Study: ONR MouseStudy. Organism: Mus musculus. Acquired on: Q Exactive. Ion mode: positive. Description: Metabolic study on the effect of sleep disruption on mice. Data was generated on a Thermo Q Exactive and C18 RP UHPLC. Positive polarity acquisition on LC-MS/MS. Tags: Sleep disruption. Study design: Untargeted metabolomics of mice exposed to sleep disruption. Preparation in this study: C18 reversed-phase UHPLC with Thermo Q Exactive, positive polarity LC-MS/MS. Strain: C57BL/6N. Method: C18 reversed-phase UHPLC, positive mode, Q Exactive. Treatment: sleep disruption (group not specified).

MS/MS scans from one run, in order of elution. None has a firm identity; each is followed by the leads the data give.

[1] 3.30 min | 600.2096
70.065=35, 72.081=22, 84.081=11, 86.097=100, 120.081=29, 136.076=10, 137.060=32 = C8H9O2+, 180.102=9 = C10H14NO2+,
411.107=15 = C22H19O8+, 547.160=11 = C30H27O10+
Result: Ion formula probably C30H34NO12+. A better scan would help confirm this.

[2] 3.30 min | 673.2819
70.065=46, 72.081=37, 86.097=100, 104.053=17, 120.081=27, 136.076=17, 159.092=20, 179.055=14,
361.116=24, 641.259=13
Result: Losses from the precursor: CH4O to 641.259. Low-mass fragments fit 159.092 C10H11N2+, 86.097 C5H12N+, 72.081 C4H10N+, 70.065 C4H8N+. Commonly read as 159.092 (tryptophan immonium), 86.097 (leucine or isoleucine immonium), 70.065 (proline immonium), though other structures fit. Formula: undetermined. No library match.

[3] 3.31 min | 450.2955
81.070=10 = C6H9+, 86.097=18 = C5H12N+, 95.060=9 = C5H7N2+, 99.080=11 = C6H11O+, 110.071=63 = C5H8N3+, 137.060=22 = C8H9O2+, 156.077=27 = C6H10N3O2+, 313.151=19,
404.291=23 = C23H38N3O3+, 450.296=100 = C24H40N3O5+ (precursor)
Result: Ion formula probably C24H40N3O5+.

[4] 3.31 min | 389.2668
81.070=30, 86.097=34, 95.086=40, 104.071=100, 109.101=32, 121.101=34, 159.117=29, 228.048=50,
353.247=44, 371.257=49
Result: Losses from the precursor: H2O to 371.257, 2 H2O to 353.247. Low-mass fragments fit 159.117 C12H15+, 121.101 C9H13+, 109.101 C8H13+, 104.071 C4H10NO2+, 95.086 C7H11+, 86.097 C5H12N+, 81.070 C6H9+. Commonly read as 86.097 (leucine or isoleucine immonium), though other structures fit. Formula: undetermined. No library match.

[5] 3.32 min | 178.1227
58.066=22 = C3H8N+, 59.073=2, 91.054=13 = C7H7+, 95.049=1, 119.049=51 = C8H7O+, 120.053=4, 133.101=1, 145.029=1,
147.044=38, 178.123=100 = C11H16NO+ (precursor)
Result: Likely formula C11H16NO ([M]+, ion C11H16NO+).
Possible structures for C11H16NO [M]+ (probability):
(2-formylphenyl)methyl-trimethylazanium, C[N+](C)(C)Cc1ccccc1C=O 0.31
trimethyl(phenacyl)azanium, C[N+](C)(C)CC(=O)c1ccccc1 0.18
(3-formylphenyl)methyl-trimethylazanium, C[N+](C)(C)Cc1cccc(C=O)c1 0.11
other 0.40

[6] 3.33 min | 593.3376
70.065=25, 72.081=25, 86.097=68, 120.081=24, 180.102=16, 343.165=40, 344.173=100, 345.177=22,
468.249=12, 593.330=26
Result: Low-mass fragments fit 86.097 C5H12N+, 72.081 C4H10N+, 70.065 C4H8N+. Commonly read as 86.097 (leucine or isoleucine immonium), 70.065 (proline immonium), though other structures fit. Formula: undetermined. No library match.

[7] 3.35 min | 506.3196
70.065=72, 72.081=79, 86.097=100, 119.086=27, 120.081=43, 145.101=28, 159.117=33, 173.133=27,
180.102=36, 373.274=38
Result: Low-mass fragments fit 173.133 C13H17+, 159.117 C12H15+, 145.101 C11H13+, 119.086 C9H11+, 86.097 C5H12N+, 72.081 C4H10N+, 70.065 C4H8N+. Commonly read as 86.097 (leucine or isoleucine immonium), 70.065 (proline immonium), though other structures fit. Formula: undetermined. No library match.

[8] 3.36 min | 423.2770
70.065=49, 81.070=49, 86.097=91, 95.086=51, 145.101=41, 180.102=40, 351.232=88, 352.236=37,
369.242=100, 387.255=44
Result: Losses from the precursor: 2 H2O to 387.255. Low-mass fragments fit 145.101 C11H13+, 95.086 C7H11+, 86.097 C5H12N+, 81.070 C6H9+, 70.065 C4H8N+. Commonly read as 86.097 (leucine or isoleucine immonium), 70.065 (proline immonium), though other structures fit. Formula candidates: C23H40N2O3P+ 0.16. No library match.

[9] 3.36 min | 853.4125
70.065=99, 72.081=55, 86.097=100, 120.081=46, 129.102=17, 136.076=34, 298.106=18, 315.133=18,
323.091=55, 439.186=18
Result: Low-mass fragments fit 86.097 C5H12N+, 72.081 C4H10N+, 70.065 C4H8N+. Commonly read as 86.097 (leucine or isoleucine immonium), 70.065 (proline immonium), though other structures fit. Formula: undetermined. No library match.

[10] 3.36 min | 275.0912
121.065=54 = C8H9O+, 135.044=5 = C8H7O2+, 149.060=100 = C9H9O2+, 150.063=10, 153.055=5 = C8H9O3+, 163.039=13 = C9H7O3+, 181.049=8 = C9H9O4+, 229.086=14 = C14H13O3+,
257.081=10 = C15H13O4+, 275.091=11 = C15H15O5+ (precursor)
Result: [M+H]+ of C15H14O5; a weak lead is 5'-Hydroxy-O-desmethylangolensin, CC(C(=O)c1cc(O)c(O)cc1O)c1ccc(O)cc1 or something close to it. Class: Stilbenes.
Possible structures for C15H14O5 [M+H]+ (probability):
6'-Hydroxy-O-desmethylangolensin, CC(C(=O)c1c(O)cc(O)cc1O)c1ccc(O)cc1 0.27
3'-Hydroxy-O-desmethylangolensin, CC(C(=O)c1ccc(O)c(O)c1O)c1ccc(O)cc1 0.17
5'-Hydroxy-O-desmethylangolensin, CC(C(=O)c1cc(O)c(O)cc1O)c1ccc(O)cc1 0.14
2,5-dihydroxy-4-[1-(4-hydroxyphenyl)ethyl]benzoic acid, CC(c1ccc(O)cc1)c1cc(O)c(C(=O)O)cc1O 0.04
other 0.38

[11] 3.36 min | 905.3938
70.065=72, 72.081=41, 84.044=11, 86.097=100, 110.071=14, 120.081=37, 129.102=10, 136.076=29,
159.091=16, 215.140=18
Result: Low-mass fragments fit 159.091 C10H11N2+, 136.076 C8H10NO+, 86.097 C5H12N+, 84.044 C4H6NO+, 72.081 C4H10N+, 70.065 C4H8N+. Commonly read as 159.091 (tryptophan immonium), 136.076 (tyrosine immonium), 86.097 (leucine or isoleucine immonium), though other structures fit. Formula: undetermined. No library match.

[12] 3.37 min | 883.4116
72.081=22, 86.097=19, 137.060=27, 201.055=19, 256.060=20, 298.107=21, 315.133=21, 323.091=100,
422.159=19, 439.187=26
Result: Low-mass fragments fit 86.097 C5H12N+, 72.081 C4H10N+. Commonly read as 86.097 (leucine or isoleucine immonium), though other structures fit. Formula: undetermined. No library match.

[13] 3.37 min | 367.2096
167.107=14 = C10H15O2+, 211.112=18, 267.174=80 = C19H23O+, 268.177=22, 285.184=33 = C19H25O2+, 286.188=10, 313.180=13 = C20H25O3+, 331.190=41 = C20H27O4+,
332.190=13, 367.209=100 = C20H31O6+ (precursor)
Result: Likely formula C20H30O6 ([M+H]+, ion C20H31O6+). A better scan would help confirm this.

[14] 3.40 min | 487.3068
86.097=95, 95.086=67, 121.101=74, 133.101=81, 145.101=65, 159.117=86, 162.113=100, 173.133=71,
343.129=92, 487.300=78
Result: Low-mass fragments fit 173.133 C13H17+, 159.117 C12H15+, 145.101 C11H13+, 133.101 C10H13+, 121.101 C9H13+, 95.086 C7H11+, 86.097 C5H12N+. Commonly read as 86.097 (leucine or isoleucine immonium), though other structures fit. Formula: undetermined. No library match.

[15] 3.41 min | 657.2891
70.065=30 = C4H8N+, 72.081=22 = C4H10N+, 86.097=100 = C5H12N+, 120.081=23, 157.134=19 = C8H17N2O+, 313.152=34, 361.116=63, 362.120=30,
625.263=27 = C33H38N4NaO7+, 657.290=17 = C34H42N4NaO8+ (precursor)
Result: Likely formula C34H42N4O8 ([M+Na]+, ion C34H42N4NaO8+).
Possible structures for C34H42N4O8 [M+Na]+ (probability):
CCC1=C(C)C(Cc2[nH]c(C3c4[nH]c(CC5NC(=O)C(C)=C5CCO)c(C)c4C(=O)C3C(=O)OC)c(CCC(=O)O)c2C)NC1=O (in silico) 0.16
other 0.84

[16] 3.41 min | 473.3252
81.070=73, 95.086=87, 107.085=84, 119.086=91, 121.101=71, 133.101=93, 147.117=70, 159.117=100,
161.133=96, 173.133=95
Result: Low-mass fragments fit 173.133 C13H17+, 161.133 C12H17+, 159.117 C12H15+, 147.117 C11H15+, 133.101 C10H13+, 121.101 C9H13+, 119.086 C9H11+, 107.085 C8H11+, 95.086 C7H11+, 81.070 C6H9+. Formula: undetermined. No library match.

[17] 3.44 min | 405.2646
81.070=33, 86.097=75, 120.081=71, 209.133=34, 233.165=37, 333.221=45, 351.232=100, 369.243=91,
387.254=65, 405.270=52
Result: Losses from the precursor: H2O to 387.254, 2 H2O to 369.243, 3 H2O to 351.232. Low-mass fragments fit 86.097 C5H12N+, 81.070 C6H9+. Commonly read as 86.097 (leucine or isoleucine immonium), though other structures fit. Formula: undetermined. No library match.

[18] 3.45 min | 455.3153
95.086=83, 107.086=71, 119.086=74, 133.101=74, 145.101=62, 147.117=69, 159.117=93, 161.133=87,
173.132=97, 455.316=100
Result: Low-mass fragments fit 173.132 C13H17+, 161.133 C12H17+, 159.117 C12H15+, 147.117 C11H15+, 145.101 C11H13+, 133.101 C10H13+, 119.086 C9H11+, 107.086 C8H11+, 95.086 C7H11+. Formula: undetermined. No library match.

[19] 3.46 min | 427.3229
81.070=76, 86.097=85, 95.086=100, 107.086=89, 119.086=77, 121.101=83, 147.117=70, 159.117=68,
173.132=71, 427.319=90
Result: Low-mass fragments fit 173.132 C13H17+, 159.117 C12H15+, 147.117 C11H15+, 121.101 C9H13+, 119.086 C9H11+, 107.086 C8H11+, 95.086 C7H11+, 86.097 C5H12N+, 81.070 C6H9+. Commonly read as 86.097 (leucine or isoleucine immonium), though other structures fit. Formula: undetermined. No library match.

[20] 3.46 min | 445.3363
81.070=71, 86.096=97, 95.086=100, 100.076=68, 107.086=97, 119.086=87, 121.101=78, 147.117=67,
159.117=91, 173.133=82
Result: Low-mass fragments fit 173.133 C13H17+, 159.117 C12H15+, 147.117 C11H15+, 121.101 C9H13+, 119.086 C9H11+, 107.086 C8H11+, 95.086 C7H11+, 86.096 C5H12N+, 81.070 C6H9+. Commonly read as 86.096 (leucine or isoleucine immonium), though other structures fit. Formula candidates: C22H45N4O5+ 0.17. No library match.

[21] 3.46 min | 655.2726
70.065=17 = C4H8N+, 86.097=42 = C5H12N+, 120.081=15, 227.056=15, 311.136=48, 361.116=100, 362.121=23, 393.142=18,
623.248=39 = C33H36N4NaO7+, 655.274=16 = C34H40N4NaO8+ (precursor)
Result: Ion formula probably C34H40N4NaO8+.
Possible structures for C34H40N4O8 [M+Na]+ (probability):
C=CC1=C(C)C(Cc2[nH]c(C3c4[nH]c(CC5NC(=O)C(C)=C5CCO)c(C)c4C(=O)C3C(=O)OC)c(CCC(=O)O)c2C)NC1=O 0.44
other 0.56

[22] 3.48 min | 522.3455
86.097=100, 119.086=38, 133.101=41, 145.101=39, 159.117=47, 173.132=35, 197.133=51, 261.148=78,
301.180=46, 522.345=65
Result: Low-mass fragments fit 173.132 C13H17+, 159.117 C12H15+, 145.101 C11H13+, 133.101 C10H13+, 119.086 C9H11+, 86.097 C5H12N+. Commonly read as 86.097 (leucine or isoleucine immonium), though other structures fit. Formula: undetermined. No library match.

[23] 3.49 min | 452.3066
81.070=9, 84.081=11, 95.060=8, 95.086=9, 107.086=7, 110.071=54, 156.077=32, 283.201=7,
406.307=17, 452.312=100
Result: Low-mass fragments fit 107.086 C8H11+, 95.086 C7H11+, 95.060 C5H7N2+, 84.081 C5H10N+, 81.070 C6H9+. Commonly read as 84.081 (lysine or pipecolate immonium), though other structures fit. Formula: undetermined. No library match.

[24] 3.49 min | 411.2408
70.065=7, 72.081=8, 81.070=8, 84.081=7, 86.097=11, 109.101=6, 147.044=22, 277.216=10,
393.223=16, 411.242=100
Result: Low-mass fragments fit 109.101 C8H13+, 86.097 C5H12N+, 84.081 C5H10N+, 81.070 C6H9+, 72.081 C4H10N+, 70.065 C4H8N+. Commonly read as 86.097 (leucine or isoleucine immonium), 84.081 (lysine or pipecolate immonium), 70.065 (proline immonium), though other structures fit. Formula: undetermined. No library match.

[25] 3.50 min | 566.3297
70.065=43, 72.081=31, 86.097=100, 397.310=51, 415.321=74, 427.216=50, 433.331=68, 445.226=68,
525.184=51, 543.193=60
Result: Low-mass fragments fit 86.097 C5H12N+, 72.081 C4H10N+, 70.065 C4H8N+. Commonly read as 86.097 (leucine or isoleucine immonium), 70.065 (proline immonium), though other structures fit. Formula: undetermined. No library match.

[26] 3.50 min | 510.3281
70.065=20, 81.070=22 = C6H9+, 86.097=32, 95.086=18 = C7H11+, 109.101=19 = C8H13+, 120.066=32, 156.077=26, 277.216=32 = C18H29O2+,
411.251=100, 412.254=38
Result: The ion is C24H48NO10+.

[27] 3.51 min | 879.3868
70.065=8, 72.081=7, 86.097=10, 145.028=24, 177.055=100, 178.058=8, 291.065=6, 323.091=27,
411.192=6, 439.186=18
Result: Low-mass fragments fit 86.097 C5H12N+, 72.081 C4H10N+, 70.065 C4H8N+. Formula: undetermined. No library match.

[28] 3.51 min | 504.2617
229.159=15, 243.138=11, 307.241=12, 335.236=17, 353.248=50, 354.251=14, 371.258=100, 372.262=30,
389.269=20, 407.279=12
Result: The ion is C24H42NO8S+.

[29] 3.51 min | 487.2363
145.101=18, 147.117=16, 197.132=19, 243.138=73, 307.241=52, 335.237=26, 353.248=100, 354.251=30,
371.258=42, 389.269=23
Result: Low-mass fragments fit 147.117 C11H15+, 145.101 C11H13+. Formula: undetermined. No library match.

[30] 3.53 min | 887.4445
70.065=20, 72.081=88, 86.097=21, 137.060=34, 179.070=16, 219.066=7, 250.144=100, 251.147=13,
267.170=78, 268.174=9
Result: Low-mass fragments fit 86.097 C5H12N+, 72.081 C4H10N+, 70.065 C4H8N+. Commonly read as 86.097 (leucine or isoleucine immonium), 70.065 (proline immonium), though other structures fit. Formula: undetermined. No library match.
